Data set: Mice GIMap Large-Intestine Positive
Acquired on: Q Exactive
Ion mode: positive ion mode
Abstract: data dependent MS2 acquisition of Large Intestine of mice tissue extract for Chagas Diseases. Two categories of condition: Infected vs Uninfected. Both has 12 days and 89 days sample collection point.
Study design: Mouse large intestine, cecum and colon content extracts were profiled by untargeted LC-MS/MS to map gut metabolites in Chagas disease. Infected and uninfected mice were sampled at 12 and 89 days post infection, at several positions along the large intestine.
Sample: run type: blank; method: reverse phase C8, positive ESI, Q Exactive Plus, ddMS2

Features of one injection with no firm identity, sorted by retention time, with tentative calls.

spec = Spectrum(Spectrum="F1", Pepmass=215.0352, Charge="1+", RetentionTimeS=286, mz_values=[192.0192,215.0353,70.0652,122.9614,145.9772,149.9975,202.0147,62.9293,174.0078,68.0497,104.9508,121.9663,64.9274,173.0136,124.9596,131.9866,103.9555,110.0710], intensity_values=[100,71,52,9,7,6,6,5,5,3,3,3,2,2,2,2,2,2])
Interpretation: Likely iron adduct ion: FeC6H13N3O2+.

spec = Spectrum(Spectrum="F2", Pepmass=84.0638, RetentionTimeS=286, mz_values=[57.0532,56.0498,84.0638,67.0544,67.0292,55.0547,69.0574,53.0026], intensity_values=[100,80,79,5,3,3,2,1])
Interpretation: Neutral losses: HCN to 57.0532.

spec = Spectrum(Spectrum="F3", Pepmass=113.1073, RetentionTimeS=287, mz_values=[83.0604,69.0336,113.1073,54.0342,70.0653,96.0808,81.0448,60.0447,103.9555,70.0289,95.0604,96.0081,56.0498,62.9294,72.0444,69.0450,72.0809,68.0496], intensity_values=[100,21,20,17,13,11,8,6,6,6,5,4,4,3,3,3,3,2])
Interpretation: C6H13N2+; most likely C6H12N2 as [M+H]+. No structure assigned.
Fragment ions: 54.0342 = C3H4N+ (C3H9N lost) | 70.0653 = C4H8N+ (C2H5N lost) | 83.0604 = C4H7N2+ (C2H6 lost) | 96.0808 = C6H10N+ (NH3 lost) | 113.1073 = C6H13N2+ (precursor)

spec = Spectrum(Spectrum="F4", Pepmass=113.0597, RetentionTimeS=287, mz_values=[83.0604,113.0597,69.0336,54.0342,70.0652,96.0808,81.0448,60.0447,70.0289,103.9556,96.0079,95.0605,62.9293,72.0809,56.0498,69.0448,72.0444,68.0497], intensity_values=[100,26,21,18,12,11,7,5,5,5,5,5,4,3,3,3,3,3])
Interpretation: Fragments with one fitting formula: 83.0604 C4H7N2+, 81.0448 C4H5N2+, 70.0289 C3H4NO+, 69.0336 C4H5O+, 54.0342 C3H4N+.

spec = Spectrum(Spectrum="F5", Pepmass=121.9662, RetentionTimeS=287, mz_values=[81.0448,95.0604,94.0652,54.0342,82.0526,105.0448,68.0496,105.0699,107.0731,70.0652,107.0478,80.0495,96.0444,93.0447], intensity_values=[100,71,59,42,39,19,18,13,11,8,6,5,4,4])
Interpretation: No annotation.

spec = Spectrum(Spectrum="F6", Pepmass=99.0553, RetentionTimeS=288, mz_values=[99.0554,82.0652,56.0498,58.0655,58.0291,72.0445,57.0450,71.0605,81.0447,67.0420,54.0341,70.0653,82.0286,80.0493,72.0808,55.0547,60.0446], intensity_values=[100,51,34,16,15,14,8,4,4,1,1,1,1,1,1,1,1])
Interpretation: C4H7N2O+; most likely C4H6N2O as [M+H]+. No structure assigned.
Fragment ions: 56.0498 = C3H6N+ (HNCO lost) | 57.0450 = C2H5N2+ (C2H2O lost) | 58.0291 = C2H4NO+ (C2H3N lost) | 71.0605 = C3H7N2+ (CO lost) | 72.0445 = C3H6NO+ (HCN lost) | 81.0447 = C4H5N2+ (H2O lost) | 99.0554 = C4H7N2O+ (precursor)

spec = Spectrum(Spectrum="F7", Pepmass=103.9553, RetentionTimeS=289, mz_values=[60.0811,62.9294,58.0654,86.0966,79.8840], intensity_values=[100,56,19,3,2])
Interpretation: Not annotated.

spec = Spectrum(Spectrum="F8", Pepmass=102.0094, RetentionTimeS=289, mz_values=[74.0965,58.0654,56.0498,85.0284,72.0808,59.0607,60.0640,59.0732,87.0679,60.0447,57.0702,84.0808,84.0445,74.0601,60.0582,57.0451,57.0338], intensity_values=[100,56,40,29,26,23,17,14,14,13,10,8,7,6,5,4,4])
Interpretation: Unknown.

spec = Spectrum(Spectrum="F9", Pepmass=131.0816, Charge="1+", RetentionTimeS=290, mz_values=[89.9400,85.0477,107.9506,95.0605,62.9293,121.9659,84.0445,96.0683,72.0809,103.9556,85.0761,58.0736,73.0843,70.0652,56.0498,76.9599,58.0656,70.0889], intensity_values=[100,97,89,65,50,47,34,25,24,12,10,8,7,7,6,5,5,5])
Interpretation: Tentative composition C5H11N2O2+. Some main peaks are unassigned, so the spectrum may be mixed.

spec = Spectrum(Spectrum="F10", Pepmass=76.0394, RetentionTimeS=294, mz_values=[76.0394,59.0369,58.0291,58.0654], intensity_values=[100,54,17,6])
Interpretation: C2H6NO2+; most likely C2H5NO2 as [M+H]+. No structure assigned.
Fragment ions: 58.0291 = C2H4NO+ (H2O lost) | 76.0394 = C2H6NO2+ (precursor)
Chance of each structure for C2H5NO2 [M+H]+: aci-nitroethane, CC=[N+]([O-])O (0.22) | Acetohydroxamic acid, CC(=O)NO (0.11) | N-hydroxy-N-methylformamide, CN(O)C=O (0.04) | N-methoxymethanimine oxide, C=[N+]([O-])OC (0.03) | other (0.60)

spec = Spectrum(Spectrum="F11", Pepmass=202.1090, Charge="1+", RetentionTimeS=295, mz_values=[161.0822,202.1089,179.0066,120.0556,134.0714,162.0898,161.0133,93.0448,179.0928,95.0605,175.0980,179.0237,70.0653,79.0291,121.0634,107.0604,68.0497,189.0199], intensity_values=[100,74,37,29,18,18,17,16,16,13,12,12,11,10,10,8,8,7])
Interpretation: Tentative composition C10H12N5+.
Fragment ions: 68.0497 = C4H6N+ | 70.0653 = C4H8N+ | 79.0291 = C4H3N2+ | 93.0448 = C5H5N2+ | 95.0605 = C5H7N2+ | 107.0604 = C6H7N2+ (C4H5N3 lost) | 120.0556 = C6H6N3+ (C4H6N2 lost) | 121.0634 = C6H7N3+• | 134.0714 = C7H8N3+ (C3H4N2 lost) | 161.0822 = C8H9N4+ (C2H3N lost) | 162.0898 = C8H10N4+• | 175.0980 = C9H11N4+ (HCN lost) | 202.1089 = C10H12N5+ (precursor)

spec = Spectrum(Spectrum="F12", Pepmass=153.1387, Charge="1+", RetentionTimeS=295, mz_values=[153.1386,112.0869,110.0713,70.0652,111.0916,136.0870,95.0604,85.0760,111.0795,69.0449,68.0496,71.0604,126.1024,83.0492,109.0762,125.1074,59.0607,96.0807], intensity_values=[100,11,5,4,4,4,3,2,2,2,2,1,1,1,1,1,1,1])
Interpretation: Composition C9H17N2+; not identified further.

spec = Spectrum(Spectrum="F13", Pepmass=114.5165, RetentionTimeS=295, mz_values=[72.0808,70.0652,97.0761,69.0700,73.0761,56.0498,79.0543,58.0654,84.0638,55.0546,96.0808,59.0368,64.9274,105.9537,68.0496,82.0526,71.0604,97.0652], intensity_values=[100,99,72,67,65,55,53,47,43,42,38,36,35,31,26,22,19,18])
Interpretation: Unassigned.

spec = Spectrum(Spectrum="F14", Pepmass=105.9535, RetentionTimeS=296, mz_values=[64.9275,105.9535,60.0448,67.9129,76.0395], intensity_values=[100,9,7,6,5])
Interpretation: Reads as inorganic or metal-containing ion.

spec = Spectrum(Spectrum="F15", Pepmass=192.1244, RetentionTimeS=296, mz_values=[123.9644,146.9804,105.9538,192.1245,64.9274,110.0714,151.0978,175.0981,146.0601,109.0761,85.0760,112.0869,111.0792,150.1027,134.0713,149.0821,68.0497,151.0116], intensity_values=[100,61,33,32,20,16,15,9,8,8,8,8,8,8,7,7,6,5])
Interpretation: Tentative composition C9H14N5+. Some main peaks are unassigned, so the spectrum may be mixed.

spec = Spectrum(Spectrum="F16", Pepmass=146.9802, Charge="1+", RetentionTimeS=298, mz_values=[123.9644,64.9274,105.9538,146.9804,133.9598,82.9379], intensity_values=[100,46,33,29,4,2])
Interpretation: Reads as inorganic or metal-containing ion.

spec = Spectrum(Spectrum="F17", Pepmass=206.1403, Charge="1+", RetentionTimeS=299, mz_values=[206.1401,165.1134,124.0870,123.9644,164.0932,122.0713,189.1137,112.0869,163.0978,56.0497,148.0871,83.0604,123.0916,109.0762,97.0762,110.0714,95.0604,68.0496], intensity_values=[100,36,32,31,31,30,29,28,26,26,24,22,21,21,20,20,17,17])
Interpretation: Tentative composition C10H16N5+.
Fragment ions: 56.0497 = C3H6N+ | 68.0496 = C4H6N+ | 83.0604 = C4H7N2+ | 95.0604 = C5H7N2+ | 97.0762 = C5H9N2+ | 109.0762 = C6H9N2+ (C4H7N3 lost) | 110.0714 = C5H8N3+ (C5H8N2 lost) | 112.0869 = C5H10N3+ (C5H6N2 lost) | 122.0713 = C6H8N3+ (C4H8N2 lost) | 123.0916 = C7H11N2+ (C3H5N3 lost) | 124.0870 = C6H10N3+ (C4H6N2 lost) | 148.0871 = C8H10N3+ (C2H6N2 lost) | 163.0978 = C8H11N4+ (C2H5N lost) | 164.0932 = C7H10N5+ (C3H6 lost) | 165.1134 = C8H13N4+ (C2H3N lost) | 189.1137 = C10H13N4+ (NH3 lost) | 206.1401 = C10H16N5+ (precursor)

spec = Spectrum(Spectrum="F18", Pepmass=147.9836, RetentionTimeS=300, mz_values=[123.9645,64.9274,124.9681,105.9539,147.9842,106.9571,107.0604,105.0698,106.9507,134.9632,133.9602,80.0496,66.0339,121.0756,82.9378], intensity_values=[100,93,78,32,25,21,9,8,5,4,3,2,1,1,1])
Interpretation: Reads as inorganic or metal-containing ion.

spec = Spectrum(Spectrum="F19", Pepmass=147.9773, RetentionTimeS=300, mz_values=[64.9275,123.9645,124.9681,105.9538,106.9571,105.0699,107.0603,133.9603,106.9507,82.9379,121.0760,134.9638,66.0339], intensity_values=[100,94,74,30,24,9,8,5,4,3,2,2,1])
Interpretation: Reads as inorganic or metal-containing ion.

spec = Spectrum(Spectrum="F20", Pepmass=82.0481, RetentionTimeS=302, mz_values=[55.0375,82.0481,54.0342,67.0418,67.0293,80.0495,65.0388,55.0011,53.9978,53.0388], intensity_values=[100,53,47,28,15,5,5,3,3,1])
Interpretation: Neutral losses: HCN to 55.0375.

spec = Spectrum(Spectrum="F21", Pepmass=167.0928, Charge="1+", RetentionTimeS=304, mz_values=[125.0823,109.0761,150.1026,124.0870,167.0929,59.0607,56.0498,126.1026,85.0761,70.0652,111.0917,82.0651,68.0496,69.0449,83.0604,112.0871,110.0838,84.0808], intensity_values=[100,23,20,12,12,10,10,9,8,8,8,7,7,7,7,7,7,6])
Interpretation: C7H11N4O+; most likely C7H10N4O as [M+H]+. No structure assigned. Class: Organonitrogen compounds.
Fragment ions: 56.0498 = C3H6N+ | 59.0607 = C2H7N2+ | 68.0496 = C4H6N+ (C3H5N3O lost) | 69.0449 = C3H5N2+ (C4H6N2O lost) | 70.0652 = C4H8N+ (C3H3N3O lost) | 82.0651 = C5H8N+ (C2H3N3O lost) | 83.0604 = C4H7N2+ (C3H4N2O lost) | 84.0808 = C5H10N+ (C2HN3O lost) | 85.0761 = C4H9N2+ (C3H2N2O lost) | 109.0761 = C6H9N2+ (CH2N2O lost) | 111.0917 = C6H11N2+ (CN2O lost) | 112.0871 = C5H10N3+ (C2HNO lost) | 124.0870 = C6H10N3+ (HNCO lost) | 125.0823 = C5H9N4+ (C2H2O lost) | 167.0929 = C7H11N4O+ (precursor)
Chance of each structure for C7H10N4O [M+H]+: CC(=O)Nc1nc(C)nc(C)n1 (in silico) (0.09) | CC(=O)Nc1nnc(C)c(C)n1 (in silico) (0.05) | N-(4-amino-2-methylpyrimidin-5-yl)acetamide, CC(=O)Nc1cnc(C)nc1N (0.04) | other (0.82)

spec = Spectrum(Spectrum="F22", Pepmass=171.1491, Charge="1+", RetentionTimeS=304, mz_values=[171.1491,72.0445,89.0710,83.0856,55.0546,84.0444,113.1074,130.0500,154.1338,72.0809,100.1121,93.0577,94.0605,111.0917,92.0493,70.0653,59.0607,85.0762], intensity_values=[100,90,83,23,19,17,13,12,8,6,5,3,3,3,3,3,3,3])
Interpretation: Tentatively 3-Cyclohexyl-1,1-dimethylurea, CN(C)C(=O)NC1CCCCC1 or a related isomer (C9H18N2O, [M+H]+).
Fragment ions: 55.0546 = C4H7+ | 72.0445 = C3H6NO+ (C6H13N lost) | 72.0809 = C4H10N+ (C5H9NO lost) | 83.0856 = C6H11+ (C3H8N2O lost) | 84.0444 = C4H6NO+ (C5H13N lost) | 89.0710 = C3H9N2O+ (C6H10 lost) | 100.1121 = C6H14N+ (C3H5NO lost) | 113.1074 = C6H13N2+ (C3H6O lost) | 171.1491 = C9H19N2O+ (precursor)
Chance of each structure for C9H18N2O [M+H]+: 3-Cyclohexyl-1,1-dimethylurea, CN(C)C(=O)NC1CCCCC1 (0.43) | other (0.57)

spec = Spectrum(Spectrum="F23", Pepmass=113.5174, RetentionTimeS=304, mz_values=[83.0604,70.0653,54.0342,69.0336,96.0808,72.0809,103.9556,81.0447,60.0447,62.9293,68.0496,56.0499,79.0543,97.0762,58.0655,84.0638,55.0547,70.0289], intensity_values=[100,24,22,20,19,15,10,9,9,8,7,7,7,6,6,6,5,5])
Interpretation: Unassigned.

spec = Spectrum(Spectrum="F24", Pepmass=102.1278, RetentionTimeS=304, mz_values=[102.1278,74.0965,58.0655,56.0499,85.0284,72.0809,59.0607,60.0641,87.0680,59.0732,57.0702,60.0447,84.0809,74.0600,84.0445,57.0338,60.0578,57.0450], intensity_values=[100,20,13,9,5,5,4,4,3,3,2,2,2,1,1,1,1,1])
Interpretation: Tentatively Triethylamine, CCN(CC)CC (C6H15N, [M+H]+). Class: Organonitrogen compounds.
Fragment ions: 57.0702 = C4H9+ (C2H7N lost) | 58.0655 = C3H8N+ (C3H8 lost) | 72.0809 = C4H10N+ (C2H6 lost) | 74.0965 = C4H12N+ (C2H4 lost) | 102.1278 = C6H16N+ (precursor)
Chance of each structure for C6H15N [M+H]+: Triethylamine, CCN(CC)CC (0.67) | hexylamine, CCCCCCN (0.05) | other (0.28)

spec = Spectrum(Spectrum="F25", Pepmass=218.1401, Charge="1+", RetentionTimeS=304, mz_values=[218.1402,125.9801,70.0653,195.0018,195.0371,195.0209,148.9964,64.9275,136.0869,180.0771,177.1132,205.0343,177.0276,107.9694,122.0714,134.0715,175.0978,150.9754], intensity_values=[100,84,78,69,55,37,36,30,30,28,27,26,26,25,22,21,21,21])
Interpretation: Composition C11H16N5+; not identified further. A better scan would help confirm this.
